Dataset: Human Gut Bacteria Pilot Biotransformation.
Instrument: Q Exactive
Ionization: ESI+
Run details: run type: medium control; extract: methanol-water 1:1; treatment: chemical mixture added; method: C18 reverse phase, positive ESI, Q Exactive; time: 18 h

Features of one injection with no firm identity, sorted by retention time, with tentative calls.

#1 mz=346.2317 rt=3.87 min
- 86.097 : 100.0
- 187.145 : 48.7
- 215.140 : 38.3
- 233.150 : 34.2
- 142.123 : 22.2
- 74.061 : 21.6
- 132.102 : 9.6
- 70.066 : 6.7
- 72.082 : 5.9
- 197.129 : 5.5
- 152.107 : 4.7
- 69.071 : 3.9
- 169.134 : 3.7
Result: Low-mass fragments fit 142.123 C8H16NO+, 132.102 C6H14NO2+, 86.097 C5H12N+, 74.061 C3H8NO+, 72.082 C4H10N+, 70.066 C4H8N+.

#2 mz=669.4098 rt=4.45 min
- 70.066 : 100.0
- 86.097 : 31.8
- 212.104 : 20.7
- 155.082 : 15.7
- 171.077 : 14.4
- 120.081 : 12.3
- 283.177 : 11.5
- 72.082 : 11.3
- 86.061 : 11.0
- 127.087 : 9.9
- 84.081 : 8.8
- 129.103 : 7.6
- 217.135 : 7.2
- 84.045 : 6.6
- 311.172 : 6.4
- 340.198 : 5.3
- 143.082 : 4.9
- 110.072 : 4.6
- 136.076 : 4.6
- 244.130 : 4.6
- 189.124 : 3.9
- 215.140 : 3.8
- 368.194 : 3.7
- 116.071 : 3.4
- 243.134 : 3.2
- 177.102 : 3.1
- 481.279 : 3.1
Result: Low-mass fragments fit 171.077 C7H11N2O3+, 155.082 C7H11N2O2+, 129.103 C6H13N2O+, 127.087 C6H11N2O+, 120.081 C8H10N+, 86.097 C5H12N+, 86.061 C4H8NO+, 84.081 C5H10N+, 84.045 C4H6NO+, 72.082 C4H10N+, 70.066 C4H8N+.

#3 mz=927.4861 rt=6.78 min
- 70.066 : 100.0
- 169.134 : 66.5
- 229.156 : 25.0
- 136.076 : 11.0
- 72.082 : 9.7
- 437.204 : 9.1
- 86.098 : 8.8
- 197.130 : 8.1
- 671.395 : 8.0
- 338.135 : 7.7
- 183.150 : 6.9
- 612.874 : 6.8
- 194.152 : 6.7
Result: Low-mass fragments fit 169.134 C9H17N2O+, 136.076 C8H10NO+, 70.066 C4H8N+.

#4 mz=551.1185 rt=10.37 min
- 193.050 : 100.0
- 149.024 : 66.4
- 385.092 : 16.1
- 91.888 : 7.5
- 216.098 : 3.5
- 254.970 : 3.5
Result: [M+H]+ of C28H22O12, probably O=C(O)c1ccc(C(=O)OCCOC(=O)c2ccc(C(=O)OCCOC(=O)c3ccc(C(=O)O)cc3)cc2)cc1. Class: Carboxylic acids and derivatives.
Assigned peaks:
  149.024: C8H5O3+
  193.050: C10H9O4+
  385.092: C20H17O8+
Candidates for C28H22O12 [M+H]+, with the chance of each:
  O=C(O)c1ccc(C(=O)OCCOC(=O)c2ccc(C(=O)OCCOC(=O)c3ccc(C(=O)O)cc3)cc2)cc1, p=0.74
  none of these, p=0.26
